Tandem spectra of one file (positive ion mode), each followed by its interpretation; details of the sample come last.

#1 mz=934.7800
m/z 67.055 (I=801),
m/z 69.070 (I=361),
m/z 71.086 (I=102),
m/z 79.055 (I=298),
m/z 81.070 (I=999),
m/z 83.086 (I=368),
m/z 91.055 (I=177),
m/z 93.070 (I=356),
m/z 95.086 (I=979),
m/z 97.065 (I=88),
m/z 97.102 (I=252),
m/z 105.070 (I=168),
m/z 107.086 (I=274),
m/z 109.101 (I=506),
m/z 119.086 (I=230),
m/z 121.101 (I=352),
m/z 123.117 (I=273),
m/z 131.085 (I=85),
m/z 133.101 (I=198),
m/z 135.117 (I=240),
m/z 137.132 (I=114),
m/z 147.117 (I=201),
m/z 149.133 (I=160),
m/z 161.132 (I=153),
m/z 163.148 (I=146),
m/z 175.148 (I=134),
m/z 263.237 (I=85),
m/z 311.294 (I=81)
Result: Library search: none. Formula: undetermined. Fragments with one fitting formula: 163.148 C12H19+, 161.132 C12H17+, 149.133 C11H17+, 137.132 C10H17+, 131.085 C10H11+, 119.086 C9H11+, 109.101 C8H13+, 107.086 C8H11+, 105.070 C8H9+, 97.102 C7H13+, 97.065 C6H9O+, 95.086 C7H11+, 93.070 C7H9+, 91.055 C7H7+, 83.086 C6H11+, 81.070 C6H9+, 79.055 C6H7+, 71.086 C5H11+, 69.070 C5H9+, 67.055 C5H7+. Retention time: 602 s.

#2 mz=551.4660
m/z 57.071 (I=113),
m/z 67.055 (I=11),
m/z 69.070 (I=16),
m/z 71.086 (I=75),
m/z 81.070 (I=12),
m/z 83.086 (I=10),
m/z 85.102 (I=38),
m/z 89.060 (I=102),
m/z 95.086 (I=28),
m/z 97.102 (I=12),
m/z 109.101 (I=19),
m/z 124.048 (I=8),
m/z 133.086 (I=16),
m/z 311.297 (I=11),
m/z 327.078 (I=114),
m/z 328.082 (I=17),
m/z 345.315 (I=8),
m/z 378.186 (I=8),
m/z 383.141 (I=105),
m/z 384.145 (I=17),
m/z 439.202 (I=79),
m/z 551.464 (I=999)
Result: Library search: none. Formula: undetermined. Fragments with one fitting formula: 109.101 C8H13+, 97.102 C7H13+, 95.086 C7H11+, 89.060 C4H9O2+, 85.102 C6H13+, 83.086 C6H11+, 81.070 C6H9+, 71.086 C5H11+, 69.070 C5H9+, 67.055 C5H7+, 57.071 C4H9+. Retention time: 619 s.

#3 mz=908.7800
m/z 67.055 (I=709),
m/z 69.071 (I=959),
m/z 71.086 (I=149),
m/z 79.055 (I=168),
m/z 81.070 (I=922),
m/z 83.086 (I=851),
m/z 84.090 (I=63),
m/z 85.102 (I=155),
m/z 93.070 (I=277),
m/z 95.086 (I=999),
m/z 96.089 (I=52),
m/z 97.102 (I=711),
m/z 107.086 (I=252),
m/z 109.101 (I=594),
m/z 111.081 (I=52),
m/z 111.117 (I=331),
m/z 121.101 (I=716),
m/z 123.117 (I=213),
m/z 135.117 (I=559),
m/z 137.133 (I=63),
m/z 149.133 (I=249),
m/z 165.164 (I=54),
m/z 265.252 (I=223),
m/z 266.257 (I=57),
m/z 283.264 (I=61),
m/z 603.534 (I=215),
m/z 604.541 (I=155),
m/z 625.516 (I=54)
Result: Best ion formula, uncertain: C57H104NaO6+. Retention time: 627 s.

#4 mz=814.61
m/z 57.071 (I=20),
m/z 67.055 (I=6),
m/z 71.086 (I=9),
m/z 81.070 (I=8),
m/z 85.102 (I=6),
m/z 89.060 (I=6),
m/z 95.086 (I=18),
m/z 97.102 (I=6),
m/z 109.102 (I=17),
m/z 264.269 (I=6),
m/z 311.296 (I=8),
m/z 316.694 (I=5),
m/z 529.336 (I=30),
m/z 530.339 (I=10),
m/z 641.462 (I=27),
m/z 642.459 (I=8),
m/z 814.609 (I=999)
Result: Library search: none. Formula: undetermined. Fragments with one fitting formula: 109.102 C8H13+, 97.102 C7H13+, 95.086 C7H11+, 89.060 C4H9O2+, 85.102 C6H13+, 81.070 C6H9+, 71.086 C5H11+, 67.055 C5H7+, 57.071 C4H9+. Retention time: 590 s.

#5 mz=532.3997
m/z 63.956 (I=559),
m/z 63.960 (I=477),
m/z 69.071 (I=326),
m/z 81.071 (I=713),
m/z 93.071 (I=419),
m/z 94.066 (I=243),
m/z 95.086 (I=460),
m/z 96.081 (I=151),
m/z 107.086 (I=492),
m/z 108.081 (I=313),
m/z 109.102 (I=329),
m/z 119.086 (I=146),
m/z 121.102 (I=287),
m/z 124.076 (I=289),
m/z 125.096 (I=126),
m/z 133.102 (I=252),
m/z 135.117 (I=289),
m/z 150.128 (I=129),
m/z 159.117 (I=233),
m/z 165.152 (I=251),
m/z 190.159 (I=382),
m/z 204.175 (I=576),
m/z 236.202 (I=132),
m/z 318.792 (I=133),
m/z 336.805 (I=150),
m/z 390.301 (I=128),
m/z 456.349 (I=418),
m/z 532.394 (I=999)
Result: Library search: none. Formula: undetermined. Fragments with one fitting formula: 159.117 C12H15+, 150.128 C10H16N+, 125.096 C8H13O+, 124.076 C7H10NO+, 119.086 C9H11+, 109.102 C8H13+, 108.081 C7H10N+, 107.086 C8H11+, 96.081 C6H10N+, 95.086 C7H11+, 94.066 C6H8N+, 93.071 C7H9+, 81.071 C6H9+, 69.071 C5H9+. Retention time: 632 s.

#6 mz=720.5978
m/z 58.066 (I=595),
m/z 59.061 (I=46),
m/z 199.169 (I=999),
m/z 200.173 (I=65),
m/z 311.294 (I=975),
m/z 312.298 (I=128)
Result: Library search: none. Formula: undetermined. Fragments with one fitting formula: 58.066 C3H8N+. Retention time: 598 s.

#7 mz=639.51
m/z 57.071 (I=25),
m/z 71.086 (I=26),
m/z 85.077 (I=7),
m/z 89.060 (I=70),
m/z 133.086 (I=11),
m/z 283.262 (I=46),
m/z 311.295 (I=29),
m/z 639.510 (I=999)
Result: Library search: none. Formula: undetermined. Fragments with one fitting formula: 89.060 C4H9O2+, 85.077 C4H9N2+, 71.086 C5H11+, 57.071 C4H9+. Retention time: 608 s.

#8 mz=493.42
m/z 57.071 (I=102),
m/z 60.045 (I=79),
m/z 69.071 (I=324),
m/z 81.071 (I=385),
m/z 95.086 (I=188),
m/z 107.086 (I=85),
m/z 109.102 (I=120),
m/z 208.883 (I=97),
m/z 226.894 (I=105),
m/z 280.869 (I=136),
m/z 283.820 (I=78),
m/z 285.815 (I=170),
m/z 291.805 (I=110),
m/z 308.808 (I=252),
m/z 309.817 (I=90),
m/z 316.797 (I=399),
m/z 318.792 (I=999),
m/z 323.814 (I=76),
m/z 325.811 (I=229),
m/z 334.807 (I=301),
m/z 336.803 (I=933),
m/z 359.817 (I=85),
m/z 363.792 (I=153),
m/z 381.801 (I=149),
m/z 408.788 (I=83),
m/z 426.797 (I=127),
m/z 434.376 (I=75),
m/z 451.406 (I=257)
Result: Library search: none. Formula: undetermined. Fragments with one fitting formula: 109.102 C8H13+, 107.086 C8H11+, 95.086 C7H11+, 81.071 C6H9+, 69.071 C5H9+, 60.045 C2H6NO+, 57.071 C4H9+. Retention time: 632 s.

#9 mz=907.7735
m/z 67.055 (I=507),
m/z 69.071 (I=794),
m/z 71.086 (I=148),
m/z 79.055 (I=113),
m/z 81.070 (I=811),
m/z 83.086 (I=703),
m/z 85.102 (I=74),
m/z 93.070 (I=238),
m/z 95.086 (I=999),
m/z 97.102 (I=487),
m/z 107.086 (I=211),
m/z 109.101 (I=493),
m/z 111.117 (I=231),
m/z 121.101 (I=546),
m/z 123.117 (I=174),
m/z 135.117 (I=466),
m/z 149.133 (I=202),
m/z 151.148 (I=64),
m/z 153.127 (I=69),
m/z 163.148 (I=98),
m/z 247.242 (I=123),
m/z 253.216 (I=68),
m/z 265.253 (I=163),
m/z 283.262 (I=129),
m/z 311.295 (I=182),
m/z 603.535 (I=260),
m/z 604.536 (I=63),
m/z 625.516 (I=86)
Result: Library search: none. Formula: undetermined. Fragments with one fitting formula: 163.148 C12H19+, 151.148 C11H19+, 149.133 C11H17+, 111.117 C8H15+, 109.101 C8H13+, 107.086 C8H11+, 97.102 C7H13+, 95.086 C7H11+, 93.070 C7H9+, 85.102 C6H13+, 83.086 C6H11+, 81.070 C6H9+, 79.055 C6H7+, 71.086 C5H11+, 69.071 C5H9+, 67.055 C5H7+. Retention time: 634 s.

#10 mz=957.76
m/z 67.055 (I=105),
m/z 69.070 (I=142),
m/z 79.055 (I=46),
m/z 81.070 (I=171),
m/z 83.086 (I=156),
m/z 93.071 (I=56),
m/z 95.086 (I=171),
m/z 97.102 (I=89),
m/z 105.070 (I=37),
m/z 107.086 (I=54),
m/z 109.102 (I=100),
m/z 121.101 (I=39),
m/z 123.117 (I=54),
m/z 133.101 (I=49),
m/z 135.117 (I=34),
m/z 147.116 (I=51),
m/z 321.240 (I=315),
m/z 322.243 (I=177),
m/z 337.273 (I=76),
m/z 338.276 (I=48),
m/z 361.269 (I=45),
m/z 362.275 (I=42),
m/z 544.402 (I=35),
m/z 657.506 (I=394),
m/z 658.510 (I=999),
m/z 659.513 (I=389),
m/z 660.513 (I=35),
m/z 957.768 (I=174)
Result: Best ion formula, uncertain: C57H104NaO9+. What was isolated is the M+2 isotope of that ion. Retention time: 603 s.

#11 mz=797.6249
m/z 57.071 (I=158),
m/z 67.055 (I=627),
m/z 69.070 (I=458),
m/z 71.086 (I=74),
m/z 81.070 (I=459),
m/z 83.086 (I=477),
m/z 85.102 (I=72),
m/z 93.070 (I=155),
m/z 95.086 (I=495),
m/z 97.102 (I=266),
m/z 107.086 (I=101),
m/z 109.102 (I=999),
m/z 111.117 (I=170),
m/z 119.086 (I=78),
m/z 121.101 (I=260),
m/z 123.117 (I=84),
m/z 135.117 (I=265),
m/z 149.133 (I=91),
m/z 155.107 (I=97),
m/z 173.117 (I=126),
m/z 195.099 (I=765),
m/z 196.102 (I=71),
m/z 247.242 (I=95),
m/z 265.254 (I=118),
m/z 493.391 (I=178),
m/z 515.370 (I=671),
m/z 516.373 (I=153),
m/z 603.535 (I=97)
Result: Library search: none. Formula: undetermined. Fragments with one fitting formula: 155.107 C9H15O2+, 149.133 C11H17+, 119.086 C9H11+, 111.117 C8H15+, 109.102 C8H13+, 107.086 C8H11+, 97.102 C7H13+, 95.086 C7H11+, 93.070 C7H9+, 85.102 C6H13+, 83.086 C6H11+, 81.070 C6H9+, 71.086 C5H11+, 69.070 C5H9+, 67.055 C5H7+, 57.071 C4H9+. Retention time: 637 s.

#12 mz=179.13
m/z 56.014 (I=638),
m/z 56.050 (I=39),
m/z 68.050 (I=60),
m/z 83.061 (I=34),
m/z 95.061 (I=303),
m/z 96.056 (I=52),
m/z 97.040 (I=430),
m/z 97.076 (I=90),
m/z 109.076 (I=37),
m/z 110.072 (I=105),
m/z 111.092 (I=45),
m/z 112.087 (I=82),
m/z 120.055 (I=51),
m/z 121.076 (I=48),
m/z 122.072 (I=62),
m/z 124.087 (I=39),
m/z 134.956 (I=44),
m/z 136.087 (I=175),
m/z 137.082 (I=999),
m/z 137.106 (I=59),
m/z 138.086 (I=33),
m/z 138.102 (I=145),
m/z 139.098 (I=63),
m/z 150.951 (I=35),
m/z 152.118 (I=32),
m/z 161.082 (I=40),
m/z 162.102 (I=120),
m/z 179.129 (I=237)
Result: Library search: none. Formula: undetermined. Fragments with one fitting formula: 162.102 C9H12N3+, 139.098 C6H11N4+, 138.102 C7H12N3+, 136.087 C7H10N3+, 122.072 C6H8N3+, 120.055 C6H6N3+, 97.076 C5H9N2+, 95.061 C5H7N2+, 68.050 C4H6N+. Retention time: 585 s.

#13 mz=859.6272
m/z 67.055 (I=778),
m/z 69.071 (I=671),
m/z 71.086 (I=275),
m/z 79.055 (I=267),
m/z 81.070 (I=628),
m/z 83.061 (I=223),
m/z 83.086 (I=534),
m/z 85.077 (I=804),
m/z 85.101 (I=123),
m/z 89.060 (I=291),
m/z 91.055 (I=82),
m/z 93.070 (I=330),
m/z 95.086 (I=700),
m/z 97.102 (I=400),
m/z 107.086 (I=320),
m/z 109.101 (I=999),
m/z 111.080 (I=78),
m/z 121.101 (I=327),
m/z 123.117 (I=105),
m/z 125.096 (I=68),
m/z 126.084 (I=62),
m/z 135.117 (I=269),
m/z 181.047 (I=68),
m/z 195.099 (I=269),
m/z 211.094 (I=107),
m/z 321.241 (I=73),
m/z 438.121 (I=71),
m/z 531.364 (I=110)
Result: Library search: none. Formula: undetermined. Fragments with one fitting formula: 109.101 C8H13+, 107.086 C8H11+, 97.102 C7H13+, 95.086 C7H11+, 93.070 C7H9+, 91.055 C7H7+, 89.060 C4H9O2+, 85.101 C6H13+, 85.077 C4H9N2+, 83.086 C6H11+, 83.061 C4H7N2+, 81.070 C6H9+, 79.055 C6H7+, 71.086 C5H11+, 69.071 C5H9+, 67.055 C5H7+. Retention time: 654 s.

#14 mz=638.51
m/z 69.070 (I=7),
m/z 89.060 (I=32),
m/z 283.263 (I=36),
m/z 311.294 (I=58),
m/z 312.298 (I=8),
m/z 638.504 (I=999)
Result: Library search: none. Formula: undetermined. Fragments with one fitting formula: 89.060 C4H9O2+, 69.070 C5H9+. Retention time: 610 s.

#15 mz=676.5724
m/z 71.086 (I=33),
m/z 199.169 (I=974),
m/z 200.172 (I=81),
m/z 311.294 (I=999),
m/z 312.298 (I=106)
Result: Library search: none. Formula: undetermined. Retention time: 603 s.

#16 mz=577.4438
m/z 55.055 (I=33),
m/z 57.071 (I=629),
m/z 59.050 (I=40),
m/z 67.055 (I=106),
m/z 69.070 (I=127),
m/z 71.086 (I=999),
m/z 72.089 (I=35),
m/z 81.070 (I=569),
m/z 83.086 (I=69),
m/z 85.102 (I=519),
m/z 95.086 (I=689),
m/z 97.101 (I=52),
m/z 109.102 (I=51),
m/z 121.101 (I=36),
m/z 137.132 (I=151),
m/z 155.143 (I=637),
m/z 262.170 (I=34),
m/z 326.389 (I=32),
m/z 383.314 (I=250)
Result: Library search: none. Formula: undetermined. Fragments with one fitting formula: 137.132 C10H17+, 109.102 C8H13+, 97.101 C7H13+, 95.086 C7H11+, 85.102 C6H13+, 83.086 C6H11+, 81.070 C6H9+, 71.086 C5H11+, 69.070 C5H9+, 67.055 C5H7+, 57.071 C4H9+. Retention time: 600 s.

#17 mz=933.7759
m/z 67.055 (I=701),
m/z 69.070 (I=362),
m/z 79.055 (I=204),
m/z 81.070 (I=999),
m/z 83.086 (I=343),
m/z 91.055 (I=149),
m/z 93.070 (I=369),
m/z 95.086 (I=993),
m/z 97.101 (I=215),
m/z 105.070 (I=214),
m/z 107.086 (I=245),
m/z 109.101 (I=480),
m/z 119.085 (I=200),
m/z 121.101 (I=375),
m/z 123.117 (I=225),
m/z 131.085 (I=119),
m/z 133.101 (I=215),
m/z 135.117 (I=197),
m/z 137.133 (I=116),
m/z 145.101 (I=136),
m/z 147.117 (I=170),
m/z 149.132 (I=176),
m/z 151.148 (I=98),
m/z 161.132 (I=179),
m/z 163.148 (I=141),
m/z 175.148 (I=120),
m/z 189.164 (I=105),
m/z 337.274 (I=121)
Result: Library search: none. Formula: undetermined. Fragments with one fitting formula: 163.148 C12H19+, 161.132 C12H17+, 151.148 C11H19+, 149.132 C11H17+, 145.101 C11H13+, 137.133 C10H17+, 131.085 C10H11+, 119.085 C9H11+, 109.101 C8H13+, 107.086 C8H11+, 105.070 C8H9+, 97.101 C7H13+, 95.086 C7H11+, 93.070 C7H9+, 91.055 C7H7+, 83.086 C6H11+, 81.070 C6H9+, 79.055 C6H7+, 69.070 C5H9+, 67.055 C5H7+. Retention time: 602 s.

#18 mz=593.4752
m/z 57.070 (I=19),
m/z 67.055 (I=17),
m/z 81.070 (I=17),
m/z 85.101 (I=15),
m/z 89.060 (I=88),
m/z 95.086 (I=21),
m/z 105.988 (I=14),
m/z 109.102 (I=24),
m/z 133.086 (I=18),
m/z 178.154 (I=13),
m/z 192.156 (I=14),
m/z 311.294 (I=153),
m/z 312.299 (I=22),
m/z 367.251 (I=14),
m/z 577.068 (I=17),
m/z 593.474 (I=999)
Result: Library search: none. Formula: undetermined. Fragments with one fitting formula: 109.102 C8H13+, 95.086 C7H11+, 89.060 C4H9O2+, 85.101 C6H13+, 81.070 C6H9+, 67.055 C5H7+, 57.070 C4H9+. Retention time: 617 s.

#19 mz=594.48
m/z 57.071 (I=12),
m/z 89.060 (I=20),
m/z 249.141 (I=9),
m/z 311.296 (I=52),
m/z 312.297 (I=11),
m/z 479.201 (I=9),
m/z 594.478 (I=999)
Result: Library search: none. Formula: undetermined. Fragments with one fitting formula: 89.060 C4H9O2+, 57.071 C4H9+. Retention time: 615 s.

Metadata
Organism: Euphorbiaceae
Mass spectrometer: Q-Exactive Plus
Preparation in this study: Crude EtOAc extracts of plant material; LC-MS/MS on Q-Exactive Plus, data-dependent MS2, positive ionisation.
Extract: ethyl acetate
Method: Q-Exactive Plus, ddMS2, positive mode
Material: plant crude extract
Setting: New Caledonia
Study: New Caledonian Euphorbiaceae part2
